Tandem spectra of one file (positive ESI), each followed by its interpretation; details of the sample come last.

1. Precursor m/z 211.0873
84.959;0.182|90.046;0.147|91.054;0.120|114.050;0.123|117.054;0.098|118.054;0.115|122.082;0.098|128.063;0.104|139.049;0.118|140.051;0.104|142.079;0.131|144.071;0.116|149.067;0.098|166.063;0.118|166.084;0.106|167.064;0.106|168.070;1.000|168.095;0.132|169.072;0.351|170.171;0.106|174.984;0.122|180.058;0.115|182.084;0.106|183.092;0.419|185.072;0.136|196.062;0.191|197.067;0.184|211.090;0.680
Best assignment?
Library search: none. No formula scored well. Neutral losses: CO to 183.092. Low-mass fragments fit 122.082 C4H12NO3+, 91.054 C7H7+. It comes off at 1.6 min.

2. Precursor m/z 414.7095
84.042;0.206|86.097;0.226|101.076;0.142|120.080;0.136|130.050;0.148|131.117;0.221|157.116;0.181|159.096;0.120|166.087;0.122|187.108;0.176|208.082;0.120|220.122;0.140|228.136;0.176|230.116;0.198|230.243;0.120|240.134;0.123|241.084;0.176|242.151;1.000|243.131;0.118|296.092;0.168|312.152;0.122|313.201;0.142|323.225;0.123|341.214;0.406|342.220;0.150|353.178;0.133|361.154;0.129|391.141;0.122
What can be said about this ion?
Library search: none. No formula scored well. Low-mass fragments fit 130.050 C5H8NO3+, 120.080 C8H10N+, 86.097 C5H12N+. Often a marker: 86.097 (leucine or isoleucine immonium); isomers are possible. It comes off at 3.1 min.

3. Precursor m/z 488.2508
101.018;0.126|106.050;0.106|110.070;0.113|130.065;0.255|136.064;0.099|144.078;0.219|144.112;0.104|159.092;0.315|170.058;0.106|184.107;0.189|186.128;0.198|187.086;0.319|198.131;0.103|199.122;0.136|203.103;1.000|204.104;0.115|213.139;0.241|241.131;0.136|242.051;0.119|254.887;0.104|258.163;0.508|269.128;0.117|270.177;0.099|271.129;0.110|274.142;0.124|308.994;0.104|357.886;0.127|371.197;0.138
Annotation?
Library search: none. No formula scored well. Low-mass fragments fit 144.112 C6H14N3O+, 130.065 C9H8N+, 106.050 C3H8NO3+. Often a marker: 130.065 (indole methylene); isomers are possible. It comes off at 3.1 min.

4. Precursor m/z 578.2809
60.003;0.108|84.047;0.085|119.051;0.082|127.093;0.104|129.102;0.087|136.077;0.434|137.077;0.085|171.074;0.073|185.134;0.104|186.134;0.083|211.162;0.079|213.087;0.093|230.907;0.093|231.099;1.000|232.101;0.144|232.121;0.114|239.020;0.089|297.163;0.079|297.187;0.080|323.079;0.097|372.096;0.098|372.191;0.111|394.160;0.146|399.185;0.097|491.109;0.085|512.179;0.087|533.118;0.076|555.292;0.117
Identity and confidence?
Best ion formula, uncertain: C27H40N5O9+. A better scan would help confirm this. It comes off at 3.1 min.
Peak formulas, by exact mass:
  129.102 C6H13N2O+
  186.134 C7H16N5O+
  213.087 C9H13N2O4+
  231.099 C12H13N3O2+•
  232.121 C13H16N2O2+•
  372.191 C20H26N3O4+
  394.160 C18H24N3O7+
  399.185 C17H27N4O7+
Ranked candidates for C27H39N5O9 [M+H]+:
  CC(C)CC(NC(=O)C(C)N)C(=O)NC(Cc1ccc(O)cc1)C(=O)N1CCCC1C(=O)NC(CC(=O)O)C(=O)O (in silico): 7%
  CC(C)CC(NC(=O)C(CC(=O)O)NC(=O)C(N)Cc1ccc(O)cc1)C(=O)NC(C)C(=O)N1CCCC1C(=O)O: 3%
  other: 90%

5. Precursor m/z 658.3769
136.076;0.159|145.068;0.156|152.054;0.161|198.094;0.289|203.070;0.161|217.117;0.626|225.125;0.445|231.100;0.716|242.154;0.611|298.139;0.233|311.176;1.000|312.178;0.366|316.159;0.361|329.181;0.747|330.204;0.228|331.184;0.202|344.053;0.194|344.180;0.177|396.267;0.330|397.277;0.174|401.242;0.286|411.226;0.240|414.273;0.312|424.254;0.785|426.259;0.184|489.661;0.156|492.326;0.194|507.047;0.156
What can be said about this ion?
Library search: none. No formula scored well. Low-mass fragments fit 136.076 C8H10NO+. Often a marker: 136.076 (tyrosine immonium); isomers are possible. It comes off at 3.2 min.

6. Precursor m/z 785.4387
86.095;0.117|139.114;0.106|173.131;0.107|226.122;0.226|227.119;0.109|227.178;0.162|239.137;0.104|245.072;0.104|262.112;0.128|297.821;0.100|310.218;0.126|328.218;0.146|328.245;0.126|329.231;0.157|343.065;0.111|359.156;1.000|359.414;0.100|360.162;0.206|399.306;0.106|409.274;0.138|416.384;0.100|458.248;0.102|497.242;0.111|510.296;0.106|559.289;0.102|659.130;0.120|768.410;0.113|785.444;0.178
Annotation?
C35H61N8O12+; most likely C35H60N8O12 as [M+H]+. No structure assigned. A better scan would help confirm this. It comes off at 3.4 min.
Peak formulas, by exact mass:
  173.131 C13H17+
  226.122 C15H16NO+
  227.178 C17H23+
  328.218 C11H30N5O6+
  328.245 C14H30N7O2+
  416.384 C23H50N3O3+
  768.410 C35H58N7O12+
  785.444 precursor

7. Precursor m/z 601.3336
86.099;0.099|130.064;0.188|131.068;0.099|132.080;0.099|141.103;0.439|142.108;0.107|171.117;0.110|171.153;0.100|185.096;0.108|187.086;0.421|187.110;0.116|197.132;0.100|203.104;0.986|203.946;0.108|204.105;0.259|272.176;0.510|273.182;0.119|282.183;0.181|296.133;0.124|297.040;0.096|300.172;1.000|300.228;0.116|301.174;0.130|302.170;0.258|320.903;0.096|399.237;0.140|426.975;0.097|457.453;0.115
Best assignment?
C30H45N6O7+; most likely C30H44N6O7 as [M+H]+. No structure assigned. A better scan would help confirm this. It comes off at 3.8 min.
Peak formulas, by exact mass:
  130.064 C9H8N+
  132.080 C9H10N+
  141.103 C7H13N2O+
  171.117 C13H15+
  185.096 C13H13O+
  187.086 C11H11N2O+
  197.132 C15H17+
  203.104 C9H11N6+
  272.176 C16H22N3O+
  300.228 C15H30N3O3+
  302.170 C13H24N3O5+
Ranked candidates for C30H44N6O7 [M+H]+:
  CC(C)CC(N)C(=O)NC(Cc1c[nH]c2ccccc12)C(=O)NC(C(=O)N1CCCC1C(=O)NC(CO)C(=O)O)C(C)C (in silico): 12%
  CCC(C)C(N)C(=O)NC(Cc1c[nH]c2ccccc12)C(=O)NC(C(=O)N1CCCC1C(=O)NC(CO)C(=O)O)C(C)C (in silico): 4%
  other: 84%

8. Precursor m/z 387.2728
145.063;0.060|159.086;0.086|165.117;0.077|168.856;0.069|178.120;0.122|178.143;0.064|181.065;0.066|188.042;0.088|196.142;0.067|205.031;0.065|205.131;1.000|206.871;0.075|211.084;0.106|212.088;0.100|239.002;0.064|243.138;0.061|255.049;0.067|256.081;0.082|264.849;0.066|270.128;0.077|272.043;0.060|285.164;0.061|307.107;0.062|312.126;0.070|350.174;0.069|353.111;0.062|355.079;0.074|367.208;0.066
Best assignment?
Composition C20H36N4NaO2+; not identified further. A better scan would help confirm this. It comes off at 4.1 min.
Peak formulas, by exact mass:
  178.120 C9H17NNaO+
  181.065 C13H9O+
  188.042 C7H7N3NaO2+
  196.142 C8H19N3NaO+
  205.131 C10H18N2NaO+

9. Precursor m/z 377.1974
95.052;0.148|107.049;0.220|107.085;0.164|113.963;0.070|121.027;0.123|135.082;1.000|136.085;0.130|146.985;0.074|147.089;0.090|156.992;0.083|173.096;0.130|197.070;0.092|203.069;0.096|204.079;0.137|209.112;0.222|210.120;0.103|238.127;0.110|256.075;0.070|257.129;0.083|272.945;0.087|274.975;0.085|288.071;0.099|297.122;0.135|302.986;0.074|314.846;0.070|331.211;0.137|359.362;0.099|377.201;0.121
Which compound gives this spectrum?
Best ion formula, uncertain: C21H29O6+. It comes off at 4.6 min.

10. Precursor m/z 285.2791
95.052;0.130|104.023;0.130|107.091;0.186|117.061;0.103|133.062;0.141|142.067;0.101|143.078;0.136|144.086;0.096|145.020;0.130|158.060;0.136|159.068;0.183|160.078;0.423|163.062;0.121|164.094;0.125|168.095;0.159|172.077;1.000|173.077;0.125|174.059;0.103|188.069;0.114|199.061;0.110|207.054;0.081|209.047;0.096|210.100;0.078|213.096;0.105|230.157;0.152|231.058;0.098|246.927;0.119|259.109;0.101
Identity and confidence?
Best ion formula, uncertain: C18H37O2+. Much of the strong signal is not assigned to this ion. It comes off at 5.0 min.

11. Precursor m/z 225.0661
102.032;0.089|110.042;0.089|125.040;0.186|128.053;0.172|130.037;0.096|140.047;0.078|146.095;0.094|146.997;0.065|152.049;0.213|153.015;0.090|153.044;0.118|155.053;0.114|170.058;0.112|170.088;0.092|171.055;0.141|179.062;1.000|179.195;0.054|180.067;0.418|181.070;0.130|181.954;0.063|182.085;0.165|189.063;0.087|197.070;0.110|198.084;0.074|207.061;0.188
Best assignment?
Tentatively phenazine-1-carboxylic acid, O=C(O)c1cccc2nc3ccccc3nc12 (C13H8N2O2, [M+H]+). It comes off at 5.1 min.

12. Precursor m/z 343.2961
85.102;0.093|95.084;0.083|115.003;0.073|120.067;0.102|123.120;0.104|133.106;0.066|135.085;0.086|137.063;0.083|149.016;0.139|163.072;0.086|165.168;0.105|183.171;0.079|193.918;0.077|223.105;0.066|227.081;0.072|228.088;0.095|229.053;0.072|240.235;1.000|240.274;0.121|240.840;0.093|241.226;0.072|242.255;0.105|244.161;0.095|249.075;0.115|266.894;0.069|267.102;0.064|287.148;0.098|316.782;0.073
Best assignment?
Composition C19H39N2O3+; not identified further. Much of the strong signal is not assigned to this ion. It comes off at 5.5 min.

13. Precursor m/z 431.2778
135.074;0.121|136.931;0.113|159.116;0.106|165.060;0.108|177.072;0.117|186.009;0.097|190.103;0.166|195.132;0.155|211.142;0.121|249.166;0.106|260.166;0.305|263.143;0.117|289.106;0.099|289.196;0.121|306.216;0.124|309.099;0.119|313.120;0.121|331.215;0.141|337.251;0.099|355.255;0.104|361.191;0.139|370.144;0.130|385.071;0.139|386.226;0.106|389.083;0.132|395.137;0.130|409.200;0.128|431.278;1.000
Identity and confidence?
Best ion formula, uncertain: C24H40NaO5+. Another ion of the same compound would help confirm this. Much of the strong signal is not assigned to this ion. It comes off at 5.5 min.

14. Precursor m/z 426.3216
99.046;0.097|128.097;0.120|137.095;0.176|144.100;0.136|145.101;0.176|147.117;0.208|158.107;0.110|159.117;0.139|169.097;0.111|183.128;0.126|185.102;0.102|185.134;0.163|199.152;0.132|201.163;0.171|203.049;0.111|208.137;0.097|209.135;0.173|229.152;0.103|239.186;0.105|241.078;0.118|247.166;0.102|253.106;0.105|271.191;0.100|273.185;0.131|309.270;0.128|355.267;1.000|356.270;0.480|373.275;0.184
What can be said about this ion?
Composition C24H44NO5+; not identified further. Much of the strong signal is not assigned to this ion. It comes off at 5.6 min.

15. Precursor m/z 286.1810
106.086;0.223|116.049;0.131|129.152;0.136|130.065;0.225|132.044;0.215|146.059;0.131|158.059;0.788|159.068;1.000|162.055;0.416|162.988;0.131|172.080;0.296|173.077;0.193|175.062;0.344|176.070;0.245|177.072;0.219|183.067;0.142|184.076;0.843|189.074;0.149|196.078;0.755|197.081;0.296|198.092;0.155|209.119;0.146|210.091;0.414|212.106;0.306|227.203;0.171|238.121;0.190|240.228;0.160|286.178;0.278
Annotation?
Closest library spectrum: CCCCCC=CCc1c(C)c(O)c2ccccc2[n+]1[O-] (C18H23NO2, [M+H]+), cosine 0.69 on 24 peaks; too weak to name it. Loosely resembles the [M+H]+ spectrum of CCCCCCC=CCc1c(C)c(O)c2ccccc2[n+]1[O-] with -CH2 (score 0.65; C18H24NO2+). Ranked ion formulas (unconfirmed): C18H24NO2+, score 0.68. The first would be C18H23NO2 as [M+H]+. Under C18H24NO2+: assigned ions: 238.121 C16H16NO+, 212.106 C14H14NO+, 198.092 C13H12NO+, 184.076 C12H10NO+, 176.070 C10H10NO2+, 162.055 C9H8NO2+, 158.059 C10H8NO+, 146.059 C9H8NO+, 132.044 C8H6NO+, 130.065 C9H8N+, 116.049 C8H6N+, 106.086 C4H12NO2+. It comes off at 5.9 min.

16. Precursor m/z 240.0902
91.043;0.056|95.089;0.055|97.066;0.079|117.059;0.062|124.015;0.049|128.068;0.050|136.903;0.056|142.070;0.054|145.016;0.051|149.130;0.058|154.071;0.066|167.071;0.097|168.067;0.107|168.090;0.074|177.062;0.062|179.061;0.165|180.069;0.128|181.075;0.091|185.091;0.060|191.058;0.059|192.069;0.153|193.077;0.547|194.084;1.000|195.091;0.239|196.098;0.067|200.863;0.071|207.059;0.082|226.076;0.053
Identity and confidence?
Best ion formula, uncertain: C8H18NO5S+. It comes off at 5.9 min.
Peak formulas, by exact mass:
  154.071 C4H12NO5+
  168.067 C5H14NO3S+
  180.069 C6H14NO3S+
  192.069 C7H14NO3S+
  194.084 C7H16NO3S+
  226.076 C7H16NO5S+

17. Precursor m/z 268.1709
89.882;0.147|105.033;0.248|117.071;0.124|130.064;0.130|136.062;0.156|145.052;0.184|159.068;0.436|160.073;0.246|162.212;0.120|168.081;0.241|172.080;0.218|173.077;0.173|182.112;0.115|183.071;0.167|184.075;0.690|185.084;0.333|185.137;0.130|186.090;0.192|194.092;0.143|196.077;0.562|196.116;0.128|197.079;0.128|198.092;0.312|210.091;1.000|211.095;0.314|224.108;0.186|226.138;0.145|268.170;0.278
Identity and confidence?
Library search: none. Ranked ion formulas (unconfirmed): C18H22NO+, score 0.86. The first would be C18H21NO as [M+H]+. Under C18H22NO+: main product ions: 224.108 C15H14NO+, 210.091 C14H12NO+, 198.092 C13H12NO+, 196.077 C13H10NO+, 186.090 C12H12NO+, 184.075 C12H10NO+, 168.081 C12H10N+, 130.064 C9H8N+, 105.033 C7H5O+. It comes off at 6.1 min.

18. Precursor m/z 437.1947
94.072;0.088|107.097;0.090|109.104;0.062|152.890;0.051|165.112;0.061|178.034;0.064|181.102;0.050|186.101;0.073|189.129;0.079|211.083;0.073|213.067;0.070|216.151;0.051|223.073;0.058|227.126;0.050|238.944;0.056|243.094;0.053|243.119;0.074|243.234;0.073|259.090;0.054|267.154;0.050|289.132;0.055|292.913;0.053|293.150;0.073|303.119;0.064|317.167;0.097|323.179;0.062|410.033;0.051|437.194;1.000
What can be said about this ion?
Best ion formula, uncertain: C24H30NaO6+. A better scan would help confirm this. It comes off at 6.2 min.

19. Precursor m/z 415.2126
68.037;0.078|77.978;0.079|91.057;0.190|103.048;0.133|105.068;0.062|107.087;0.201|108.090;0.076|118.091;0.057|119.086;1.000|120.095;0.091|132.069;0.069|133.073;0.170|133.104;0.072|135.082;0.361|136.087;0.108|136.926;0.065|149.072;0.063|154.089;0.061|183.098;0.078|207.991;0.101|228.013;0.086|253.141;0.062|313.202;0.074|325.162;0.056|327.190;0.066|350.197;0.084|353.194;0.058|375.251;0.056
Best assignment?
C24H31O6+; most likely C24H30O6 as [M+H]+. No structure assigned. It comes off at 6.2 min.

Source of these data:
Organism or sample type: Pseudomonas aeruginosa
MS platform: maXis
Treatment: no bicarbonate (control)
Strain: PAO1
Dataset: Bicarbonate and Pseudomonas 3D
Tags: 3D Microbial culture
